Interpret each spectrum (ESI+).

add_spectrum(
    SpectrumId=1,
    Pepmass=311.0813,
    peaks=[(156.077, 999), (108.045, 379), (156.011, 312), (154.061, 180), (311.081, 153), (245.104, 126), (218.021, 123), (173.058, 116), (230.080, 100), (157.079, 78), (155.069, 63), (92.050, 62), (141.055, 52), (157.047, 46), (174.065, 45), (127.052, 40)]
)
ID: [M+H]+ of C12H14N4O4S, probably Sulfadimethoxine, COc1cc(NS(=O)(=O)c2ccc(N)cc2)nc(OC)n1. Estimated probability 0.78. tR 4.8 min.
Peak assignments: 311.081: C12H15N4O4S+ (precursor); 245.104: C12H13N4O2+ loss of H2O2S; 174.065: C9H8N3O+ loss of C3H7NO3S; 156.077: C6H10N3O2+ from *Nc1cc(OC)nc(OC)n1; 156.011: C6H6NO2S+ from *S(=O)(=O)c1ccc(N)cc1; 154.061: C6H8N3O2+ from *Nc1cc(OC)nc(OC)n1; 141.055: C7H9O3+ loss of C5H6N4OS; 127.052: C5H7N2O2+ loss of C7H8N2O2S; 108.045: C6H6NO+; 92.050: C6H6N+ from *c1ccc(N)cc1
Structure candidates for C12H14N4O4S [M+H]+, most likely first: Sulfadimethoxine, COc1cc(NS(=O)(=O)c2ccc(N)cc2)nc(OC)n1, p=0.78; sulphamoprine, COc1cc(OC)nc(NS(=O)(=O)c2ccc(N)cc2)n1, p=0.09; Sulfadoxine, COc1ncnc(NS(=O)(=O)c2ccc(N)cc2)c1OC, p=0.05; other, p=0.08

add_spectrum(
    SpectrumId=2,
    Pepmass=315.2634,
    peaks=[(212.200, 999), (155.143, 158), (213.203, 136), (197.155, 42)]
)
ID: [M+H]+ of C17H34N2O3; best candidate, uncertain: 2-[3-(decanoylamino)propyl-dimethylazaniumyl]acetate, CCCCCCCCCC(=O)NCCC[N+](C)(C)CC(=O)[O-]. Estimated probability 0.54. tR 5.5 min.
Peak assignments: 212.200: C13H26NO+ loss of C4H9NO2; 197.155: C12H21O2+ loss of C5H14N2O; 155.143: C10H19O+ loss of C7H16N2O2
Structure candidates for C17H34N2O3 [M+H]+, most likely first: 2-[3-(decanoylamino)propyl-dimethylazaniumyl]acetate, CCCCCCCCCC(=O)NCCC[N+](C)(C)CC(=O)[O-], p=0.54; other, p=0.46

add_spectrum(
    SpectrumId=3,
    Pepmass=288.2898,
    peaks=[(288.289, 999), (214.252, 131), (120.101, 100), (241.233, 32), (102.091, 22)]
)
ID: [M]+ of C17H38NO2; a weak lead is 2,3-dihydroxypropyl-dodecyl-dimethylazanium, CCCCCCCCCCCC[N+](C)(C)CC(O)CO or something close to it. Estimated probability 0.66. tR 6.4 min.
Peak assignments: 288.289: C17H38NO2+ (precursor); 214.252: C14H32N+ loss of C3H6O2; 120.101: C5H14NO2+ loss of C12H24; 102.091: C5H12NO+ loss of C12H26O
Structure candidates for C17H38NO2 [M]+, most likely first: 2,3-dihydroxypropyl-dodecyl-dimethylazanium, CCCCCCCCCCCC[N+](C)(C)CC(O)CO, p=0.66; other, p=0.34

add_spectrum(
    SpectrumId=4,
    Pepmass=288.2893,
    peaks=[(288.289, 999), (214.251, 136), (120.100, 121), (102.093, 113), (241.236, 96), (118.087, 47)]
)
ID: [M]+ of C17H38NO2; a weak lead is 2,3-dihydroxypropyl-dodecyl-dimethylazanium, CCCCCCCCCCCC[N+](C)(C)CC(O)CO or something close to it. Estimated probability 0.64. tR 6.4 min.
Peak assignments: 288.289: C17H38NO2+ (precursor); 214.251: C14H32N+ loss of C3H6O2; 118.087: C5H12NO2+ loss of C12H26; 102.093: C5H12NO+ loss of C12H26O
Structure candidates for C17H38NO2 [M]+, most likely first: 2,3-dihydroxypropyl-dodecyl-dimethylazanium, CCCCCCCCCCCC[N+](C)(C)CC(O)CO, p=0.64; other, p=0.36

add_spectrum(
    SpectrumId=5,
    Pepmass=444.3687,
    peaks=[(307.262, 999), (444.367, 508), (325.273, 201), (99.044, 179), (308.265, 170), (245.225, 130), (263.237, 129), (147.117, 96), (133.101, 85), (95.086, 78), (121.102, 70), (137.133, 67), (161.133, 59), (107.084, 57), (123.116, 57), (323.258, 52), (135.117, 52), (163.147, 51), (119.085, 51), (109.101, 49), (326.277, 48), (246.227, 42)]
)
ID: By mass alone: 137.133 C10H17+, 121.102 C9H13+. Formula: undetermined. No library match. tR 7.0 min.

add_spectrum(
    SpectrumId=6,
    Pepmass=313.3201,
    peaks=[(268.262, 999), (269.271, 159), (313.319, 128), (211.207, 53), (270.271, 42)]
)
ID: [M+H]+ of C19H40N2O; probably N-[3-(dimethylamino)propyl]tetradecanamide, CCCCCCCCCCCCCC(=O)NCCCN(C)C or a near isomer. Class: Fatty Acyls. Estimated probability 0.81. tR 7.2 min.
Peak assignments: 313.319: C19H41N2O+ (precursor); 268.262: C17H34NO+ loss of C2H7N; 211.207: C14H27O+ loss of C5H14N2
Structure candidates for C19H40N2O [M+H]+, most likely first: N-[3-(dimethylamino)propyl]tetradecanamide, CCCCCCCCCCCCCC(=O)NCCCN(C)C, p=0.81; other, p=0.19

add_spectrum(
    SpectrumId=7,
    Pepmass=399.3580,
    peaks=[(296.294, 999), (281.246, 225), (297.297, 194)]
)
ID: [M+H]+ of C23H46N2O3; probably pendecamaine, CCCCCCCCCCCCCCCC(=O)NCCC[N+](C)(C)CC(=O)[O-] or a near isomer. Class: Carboxylic acids and derivatives. Estimated probability 0.79. tR 7.8 min.
Peak assignments: 296.294: C19H38NO+ loss of C4H9NO2; 281.246: C18H33O2+ loss of C5H14N2O
Structure candidates for C23H46N2O3 [M+H]+, most likely first: pendecamaine, CCCCCCCCCCCCCCCC(=O)NCCC[N+](C)(C)CC(=O)[O-], p=0.79; other, p=0.21

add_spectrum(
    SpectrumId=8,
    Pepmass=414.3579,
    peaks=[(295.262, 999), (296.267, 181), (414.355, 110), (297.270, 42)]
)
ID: Ion formula probably C24H48NO4+. Estimated probability 0.78. tR 8.0 min.
Peak assignments: 414.355: C24H48NO4+ (precursor); 295.262: C19H35O2+ loss of C5H13NO2
Structure candidates for C24H48NO4 [M]+, most likely first: 2-(3-acetyloxyheptadecanoyloxy)ethyl-trimethylazanium, CCCCCCCCCCCCCCC(CC(=O)OCC[N+](C)(C)C)OC(C)=O, p=0.12; other, p=0.88

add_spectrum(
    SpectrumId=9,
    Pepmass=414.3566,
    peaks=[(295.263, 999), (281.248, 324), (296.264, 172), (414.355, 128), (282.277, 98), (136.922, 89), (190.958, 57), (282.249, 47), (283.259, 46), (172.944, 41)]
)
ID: Ion formula probably C24H48NO4+. Estimated probability 0.78. tR 8.1 min.
Peak assignments: 414.355: C24H48NO4+ (precursor); 295.263: C19H35O2+ loss of C5H13NO2; 282.277: C18H36NO+ loss of C6H12O3; 281.248: C18H33O2+ loss of C6H15NO2
Structure candidates for C24H48NO4 [M]+, most likely first: 2-(3-acetyloxyheptadecanoyloxy)ethyl-trimethylazanium, CCCCCCCCCCCCCCC(CC(=O)OCC[N+](C)(C)C)OC(C)=O, p=0.12; other, p=0.88

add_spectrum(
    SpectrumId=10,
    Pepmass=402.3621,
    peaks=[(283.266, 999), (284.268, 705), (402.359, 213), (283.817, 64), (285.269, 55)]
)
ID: Ion formula probably C23H48NO4+. Some main peaks are unassigned, so the spectrum may be mixed. tR 8.1 min.

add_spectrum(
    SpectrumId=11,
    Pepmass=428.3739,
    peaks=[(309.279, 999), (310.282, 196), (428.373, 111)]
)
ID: [M]+ of C25H50NO4; a weak lead is CCCCCCCCC=CCCCCCCCC(=O)OCC[N+](C)(CCO)CCO or something close to it. Estimated probability 0.59. tR 8.4 min.
Peak assignments: 428.373: C25H50NO4+ (precursor); 309.279: C20H37O2+ loss of C5H13NO2
Structure candidates for C25H50NO4 [M]+, most likely first: CCCCCCCCC=CCCCCCCCC(=O)OCC[N+](C)(CCO)CCO, p=0.59; other, p=0.41

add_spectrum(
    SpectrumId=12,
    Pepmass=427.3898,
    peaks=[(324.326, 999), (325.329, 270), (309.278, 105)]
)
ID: [M+H]+ of C25H50N2O3; a weak lead is carboxymethyl-dimethyl-[3-(octadecanoylamino)propyl]azanium, CCCCCCCCCCCCCCCCCC(=O)NCCC[N+](C)(C)CC(=O)[O-] or something close to it. Estimated probability 0.69. tR 8.6 min.
Peak assignments: 324.326: C21H42NO+ loss of C4H9NO2; 309.278: C20H37O2+ loss of C5H14N2O
Structure candidates for C25H50N2O3 [M+H]+, most likely first: carboxymethyl-dimethyl-[3-(octadecanoylamino)propyl]azanium, CCCCCCCCCCCCCCCCCC(=O)NCCC[N+](C)(C)CC(=O)[O-], p=0.69; CC(C)CCCCCCCCCCCCCCC(=O)NCCC[N+](C)(C)CC(=O)[O-], p=0.06; other, p=0.25

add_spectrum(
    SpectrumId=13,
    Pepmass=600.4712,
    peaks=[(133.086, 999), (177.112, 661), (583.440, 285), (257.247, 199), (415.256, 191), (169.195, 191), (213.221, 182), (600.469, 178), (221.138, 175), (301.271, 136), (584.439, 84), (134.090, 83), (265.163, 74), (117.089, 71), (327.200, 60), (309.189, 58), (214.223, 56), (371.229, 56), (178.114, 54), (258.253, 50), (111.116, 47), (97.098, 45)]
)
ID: [M+NH4]+ of C30H62O10; a weak lead is Polidocanol, CCCCCCCCCCCCOCCOCCOCCOCCOCCOCCOCCOCCOCCO or something close to it. Class: Organooxygen compounds. Estimated probability 0.58. tR 8.7 min.
Peak assignments: 600.469: C30H66NO10+ (precursor); 584.439: C29H62NO10+ loss of CH4; 583.440: C30H63O10+ loss of NH3; 415.256: C18H39O10+ loss of C12H27N; 371.229: C16H35O9+; 327.200: C14H31O8+; 309.189: C14H29O7+; 301.271: C18H37O3+; 265.163: C12H25O6+; 257.247: C16H33O2+; 221.138: C10H21O5+; 213.221: C14H29O+; 169.195: C12H25+; 133.086: C6H13O3+; 117.089: C6H13O2+; 111.116: C8H15+
Structure candidates for C30H62O10 [M+NH4]+, most likely first: Polidocanol, CCCCCCCCCCCCOCCOCCOCCOCCOCCOCCOCCOCCOCCO, p=0.58; other, p=0.42

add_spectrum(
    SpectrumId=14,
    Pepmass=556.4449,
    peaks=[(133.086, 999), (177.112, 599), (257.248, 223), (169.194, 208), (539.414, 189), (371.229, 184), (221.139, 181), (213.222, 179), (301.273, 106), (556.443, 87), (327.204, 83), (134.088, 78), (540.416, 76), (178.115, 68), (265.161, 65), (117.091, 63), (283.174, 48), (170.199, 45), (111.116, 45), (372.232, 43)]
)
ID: [M+NH4]+ of C28H58O9; a weak lead is Octaethylene glycol monododecyl ether, CCCCCCCCCCCCOCCOCCOCCOCCOCCOCCOCCOCCO or something close to it. Class: Organooxygen compounds. Estimated probability 0.60. tR 8.7 min.
Peak assignments: 556.443: C28H62NO9+ (precursor); 539.414: C28H59O9+ loss of NH3; 371.229: C16H35O9+ loss of C12H27N; 327.204: C14H31O8+; 301.273: C18H37O3+; 283.174: C12H27O7+; 257.248: C16H33O2+; 221.139: C10H21O5+; 213.222: C14H29O+; 169.194: C12H25+; 133.086: C6H13O3+; 117.091: C6H13O2+; 111.116: C8H15+
Structure candidates for C28H58O9 [M+NH4]+, most likely first: Octaethylene glycol monododecyl ether, CCCCCCCCCCCCOCCOCCOCCOCCOCCOCCOCCOCCO, p=0.60; other, p=0.40

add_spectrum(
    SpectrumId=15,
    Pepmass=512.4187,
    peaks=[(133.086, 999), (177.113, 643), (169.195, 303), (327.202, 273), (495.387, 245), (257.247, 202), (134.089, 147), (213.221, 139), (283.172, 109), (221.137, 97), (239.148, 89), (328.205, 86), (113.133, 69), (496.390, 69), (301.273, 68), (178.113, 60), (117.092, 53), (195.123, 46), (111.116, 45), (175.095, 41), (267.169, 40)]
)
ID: [M+NH4]+ of C26H54O8; a weak lead is Dodecylheptaglycol, CCCCCCCCCCCCOCCOCCOCCOCCOCCOCCOCCO or something close to it. Estimated probability 0.64. tR 8.7 min.
Peak assignments: 495.387: C26H55O8+ loss of NH3; 327.202: C14H31O8+ loss of C12H27N; 283.172: C12H27O7+; 257.247: C16H33O2+; 239.148: C10H23O6+; 221.137: C10H21O5+; 213.221: C14H29O+; 195.123: C8H19O5+; 175.095: C8H15O4+; 169.195: C12H25+; 133.086: C6H13O3+; 117.092: C6H13O2+; 113.133: C8H17+; 111.116: C8H15+
Structure candidates for C26H54O8 [M+NH4]+, most likely first: Dodecylheptaglycol, CCCCCCCCCCCCOCCOCCOCCOCCOCCOCCOCCO, p=0.64; other, p=0.36

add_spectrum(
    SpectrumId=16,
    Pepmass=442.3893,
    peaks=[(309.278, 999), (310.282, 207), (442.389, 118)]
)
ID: Ion formula probably C26H52NO4+. This scan alone may not settle the call. Estimated probability 0.87. tR 8.8 min.
Peak assignments: 442.389: C26H52NO4+ (precursor); 309.278: C20H37O2+ loss of C6H15NO2

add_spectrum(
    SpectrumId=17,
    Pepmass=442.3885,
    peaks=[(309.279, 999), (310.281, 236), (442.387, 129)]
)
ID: Ion formula probably C26H52NO4+. This scan alone may not settle the call. Estimated probability 0.87. tR 8.8 min.
Peak assignments: 442.387: C26H52NO4+ (precursor); 309.279: C20H37O2+ loss of C6H15NO2

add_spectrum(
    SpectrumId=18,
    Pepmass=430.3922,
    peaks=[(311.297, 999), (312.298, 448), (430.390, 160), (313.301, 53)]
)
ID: [M]+ of C25H52NO4; a weak lead is bis(2-hydroxyethyl)-methyl-(2-octadecanoyloxyethyl)azanium, CCCCCCCCCCCCCCCCCC(=O)OCC[N+](C)(CCO)CCO or something close to it. Estimated probability 0.62. tR 8.8 min.
Peak assignments: 430.390: C25H52NO4+ (precursor); 311.297: C20H39O2+ loss of C5H13NO2
Structure candidates, most likely first: bis(2-hydroxyethyl)-methyl-(2-octadecanoyloxyethyl)azanium, CCCCCCCCCCCCCCCCCC(=O)OCC[N+](C)(CCO)CCO as [M]+, p=0.62; 2-(2-prop-2-enoxyethoxy)ethyl octadecanoate, C=CCOCCOCCOC(=O)CCCCCCCCCCCCCCCCC as [M+NH4]+, p=0.04; 2-[2-[2-(methylamino)ethoxy]ethoxy]ethyl octadecanoate, CCCCCCCCCCCCCCCCCC(=O)OCCOCCOCCNC as [M+H]+, p=0.03; other, p=0.31

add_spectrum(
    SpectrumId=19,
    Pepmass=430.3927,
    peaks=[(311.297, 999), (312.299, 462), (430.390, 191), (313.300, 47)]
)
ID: [M]+ of C25H52NO4; a weak lead is bis(2-hydroxyethyl)-methyl-(2-octadecanoyloxyethyl)azanium, CCCCCCCCCCCCCCCCCC(=O)OCC[N+](C)(CCO)CCO or something close to it. Estimated probability 0.62. tR 8.8 min.
Peak assignments: 430.390: C25H52NO4+ (precursor); 311.297: C20H39O2+ loss of C5H13NO2
Structure candidates, most likely first: bis(2-hydroxyethyl)-methyl-(2-octadecanoyloxyethyl)azanium, CCCCCCCCCCCCCCCCCC(=O)OCC[N+](C)(CCO)CCO as [M]+, p=0.62; 2-(2-prop-2-enoxyethoxy)ethyl octadecanoate, C=CCOCCOCCOC(=O)CCCCCCCCCCCCCCCCC as [M+NH4]+, p=0.04; 2-[2-[2-(methylamino)ethoxy]ethoxy]ethyl octadecanoate, CCCCCCCCCCCCCCCCCC(=O)OCCOCCOCCNC as [M+H]+, p=0.03; other, p=0.31

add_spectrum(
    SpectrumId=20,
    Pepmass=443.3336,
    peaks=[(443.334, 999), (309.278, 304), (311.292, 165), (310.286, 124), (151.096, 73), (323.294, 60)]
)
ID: Ion C23H48NaO6+, likely [M+Na]+ of C23H48O6; structure open. Class: Organooxygen compounds. Another ion of the same compound would help confirm this. Estimated probability 0.81. tR 9.0 min.
Peak assignments: 443.334: C23H48NaO6+ (precursor); 311.292: C20H39O2+ loss of C3H9NaO4; 151.096: C6H15O4+

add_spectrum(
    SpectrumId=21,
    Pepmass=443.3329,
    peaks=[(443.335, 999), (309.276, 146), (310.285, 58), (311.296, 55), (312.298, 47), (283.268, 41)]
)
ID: Ion C23H48NaO6+, likely [M+Na]+ of C23H48O6; structure open. Class: Organooxygen compounds. Another ion of the same compound would help confirm this. Estimated probability 0.89. tR 9.0 min.
Peak assignments: 443.335: C23H48NaO6+ (precursor); 311.296: C20H39O2+ loss of C3H9NaO4

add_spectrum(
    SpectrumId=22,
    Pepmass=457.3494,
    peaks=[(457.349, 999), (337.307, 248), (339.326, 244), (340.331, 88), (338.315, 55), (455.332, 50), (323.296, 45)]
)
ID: Tentative formulas, best first: C26H49O6+ 0.26. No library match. tR 9.1 min.

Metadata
Study organism: Homo sapiens
Acquired on: maXis
Run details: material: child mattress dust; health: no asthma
Title: Mattress Dust
Accession: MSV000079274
